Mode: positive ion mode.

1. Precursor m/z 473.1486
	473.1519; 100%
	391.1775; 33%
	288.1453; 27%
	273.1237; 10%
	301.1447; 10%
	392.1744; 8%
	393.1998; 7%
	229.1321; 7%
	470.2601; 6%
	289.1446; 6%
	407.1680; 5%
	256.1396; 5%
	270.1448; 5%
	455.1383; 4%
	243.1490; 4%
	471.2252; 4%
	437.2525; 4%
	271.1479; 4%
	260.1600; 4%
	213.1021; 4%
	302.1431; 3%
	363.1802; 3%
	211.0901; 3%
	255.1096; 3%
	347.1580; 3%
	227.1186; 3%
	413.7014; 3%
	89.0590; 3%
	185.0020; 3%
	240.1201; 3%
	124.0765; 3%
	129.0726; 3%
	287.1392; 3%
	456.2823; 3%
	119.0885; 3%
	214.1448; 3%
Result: Neutral losses: H2O to 455.1383. Small ions: 89.0590 C4H9O2+. No formula scored well. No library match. RT 4.1 min.

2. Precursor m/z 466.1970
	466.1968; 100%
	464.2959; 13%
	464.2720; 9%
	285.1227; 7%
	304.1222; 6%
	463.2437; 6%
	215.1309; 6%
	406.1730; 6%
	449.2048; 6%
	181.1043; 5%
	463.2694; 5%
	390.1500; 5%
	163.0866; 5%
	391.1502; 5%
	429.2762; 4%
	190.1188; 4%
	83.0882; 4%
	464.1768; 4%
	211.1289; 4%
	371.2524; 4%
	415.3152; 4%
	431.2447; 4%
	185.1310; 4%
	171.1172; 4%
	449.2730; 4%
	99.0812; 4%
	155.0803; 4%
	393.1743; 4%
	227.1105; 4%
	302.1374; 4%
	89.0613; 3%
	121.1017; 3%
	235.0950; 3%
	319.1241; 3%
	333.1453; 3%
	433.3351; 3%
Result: Small ions: 171.1172 C13H15+, 121.1017 C9H13+, 99.0812 C6H11O+. No formula scored well. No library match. RT 4.1 min.

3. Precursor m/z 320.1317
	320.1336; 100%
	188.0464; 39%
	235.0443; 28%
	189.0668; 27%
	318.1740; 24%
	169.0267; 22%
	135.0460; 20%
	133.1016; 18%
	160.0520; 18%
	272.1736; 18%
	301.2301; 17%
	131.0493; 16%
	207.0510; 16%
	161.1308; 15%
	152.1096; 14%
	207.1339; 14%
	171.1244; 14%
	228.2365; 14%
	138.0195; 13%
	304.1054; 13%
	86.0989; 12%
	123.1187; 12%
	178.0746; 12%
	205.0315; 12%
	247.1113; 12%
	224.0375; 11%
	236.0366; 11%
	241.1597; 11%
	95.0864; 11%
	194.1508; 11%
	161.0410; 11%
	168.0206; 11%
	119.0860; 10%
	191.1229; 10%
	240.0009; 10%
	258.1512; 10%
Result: Small ions: 133.1016 C10H13+, 119.0860 C9H11+. No formula scored well. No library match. RT 4.3 min.

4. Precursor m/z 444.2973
	148.0609; 100% C5H10NO4+
	130.0504; 66% C5H8NO3+
	444.3004; 35% precursor
	407.2833; 31%
	145.1013; 19% C11H13+
	371.2441; 17% C20H35O6+ loss of C3H7NO
	442.2898; 16%
	426.2872; 14%
	306.2303; 12%
	235.1662; 12%
	425.2949; 11%
	109.1009; 10% C8H13+
	409.2242; 10%
	231.1730; 10%
	293.2137; 9%
	393.2613; 9%
	193.1275; 9%
	427.2459; 9%
	135.0795; 9% C9H11O+
	155.0656; 9%
	157.1015; 9% C12H13+
	297.2438; 9% C18H33O3+ loss of C5H9NO4
	408.2900; 9%
	124.0772; 9%
	146.1095; 8%
	265.1730; 8%
	251.2079; 8%
	289.1372; 8%
	289.2174; 8%
	373.2753; 8%
	173.0958; 7% C12H13O+
	175.1394; 7%
	187.1543; 7%
	429.9333; 7%
	166.0867; 7% C9H12NO2+
	208.0908; 7%
Result: Best ion formula, uncertain: C23H42NO7+. This scan alone may not settle the call. Estimated probability 0.62. RT 4.5 min.
Structure candidates for C23H41NO7 [M+H]+, most likely first: 20% 2-(17-carboxyheptadecanoylamino)pentanedioic acid, O=C(O)CCCCCCCCCCCCCCCCC(=O)NC(CCC(=O)O)C(=O)O; 10% CC(C)(C)OC(=O)CCCCCCCCCCCCC(=O)NC(CCC(=O)O)C(=O)O; 70% something else

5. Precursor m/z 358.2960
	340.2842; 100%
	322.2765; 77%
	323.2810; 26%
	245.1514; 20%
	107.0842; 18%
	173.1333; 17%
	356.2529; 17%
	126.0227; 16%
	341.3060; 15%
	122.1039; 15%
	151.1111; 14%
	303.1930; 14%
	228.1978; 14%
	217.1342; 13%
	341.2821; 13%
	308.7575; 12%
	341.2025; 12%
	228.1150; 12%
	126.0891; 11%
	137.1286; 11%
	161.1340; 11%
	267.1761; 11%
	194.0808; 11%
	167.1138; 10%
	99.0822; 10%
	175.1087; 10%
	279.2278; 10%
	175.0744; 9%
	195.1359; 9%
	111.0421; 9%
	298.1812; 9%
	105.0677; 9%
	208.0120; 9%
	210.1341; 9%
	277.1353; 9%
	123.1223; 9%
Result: The ion is C20H40NO4+. RT 4.6 min.

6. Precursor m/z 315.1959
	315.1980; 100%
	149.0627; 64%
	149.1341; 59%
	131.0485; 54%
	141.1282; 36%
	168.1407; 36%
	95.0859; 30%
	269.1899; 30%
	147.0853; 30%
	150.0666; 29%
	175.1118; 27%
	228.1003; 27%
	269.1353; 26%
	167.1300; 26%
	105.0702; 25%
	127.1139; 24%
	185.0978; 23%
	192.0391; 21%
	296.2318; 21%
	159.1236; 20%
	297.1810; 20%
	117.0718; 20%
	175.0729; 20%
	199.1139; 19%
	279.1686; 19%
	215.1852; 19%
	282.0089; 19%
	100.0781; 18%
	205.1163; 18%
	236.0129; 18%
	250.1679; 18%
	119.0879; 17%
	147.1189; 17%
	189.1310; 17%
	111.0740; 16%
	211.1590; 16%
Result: Neutral losses: CH2O2 to 269.1899. Small ions: 159.1236 C6H15N4O+, 141.1282 C9H17O+, 105.0702 C8H9+, 95.0859 C7H11+. No formula scored well. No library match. RT 4.6 min.

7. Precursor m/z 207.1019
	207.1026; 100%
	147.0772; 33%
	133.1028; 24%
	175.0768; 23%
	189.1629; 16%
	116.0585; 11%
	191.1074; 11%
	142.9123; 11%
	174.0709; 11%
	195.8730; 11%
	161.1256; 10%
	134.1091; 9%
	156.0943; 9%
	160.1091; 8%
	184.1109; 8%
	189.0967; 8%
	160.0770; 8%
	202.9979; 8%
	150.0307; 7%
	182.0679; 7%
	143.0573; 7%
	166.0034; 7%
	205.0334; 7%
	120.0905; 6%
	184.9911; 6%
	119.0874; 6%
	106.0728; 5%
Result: Best ion formula, uncertain: C12H15O3+. RT 4.6 min.

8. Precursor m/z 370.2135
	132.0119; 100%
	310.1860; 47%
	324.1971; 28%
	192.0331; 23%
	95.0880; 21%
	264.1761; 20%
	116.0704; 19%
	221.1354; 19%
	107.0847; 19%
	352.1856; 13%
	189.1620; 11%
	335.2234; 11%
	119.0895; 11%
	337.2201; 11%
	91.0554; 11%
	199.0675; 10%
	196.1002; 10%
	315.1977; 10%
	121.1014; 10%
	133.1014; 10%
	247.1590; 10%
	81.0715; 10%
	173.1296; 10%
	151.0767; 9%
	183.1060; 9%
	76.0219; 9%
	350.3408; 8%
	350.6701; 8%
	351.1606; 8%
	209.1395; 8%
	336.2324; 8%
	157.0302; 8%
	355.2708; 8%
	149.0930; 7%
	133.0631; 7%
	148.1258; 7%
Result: Small ions: 133.1014 C10H13+, 121.1014 C9H13+, 116.0704 C5H10NO2+. No formula scored well. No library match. RT 4.7 min.

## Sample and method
Organism: Homo sapiens
Instrument: maXis
Study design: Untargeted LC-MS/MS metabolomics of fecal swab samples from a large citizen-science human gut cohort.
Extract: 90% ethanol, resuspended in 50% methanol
Clinical group: unhealthy (not otherwise specified)
Material: feces
Project: AmericanGut3K dataset
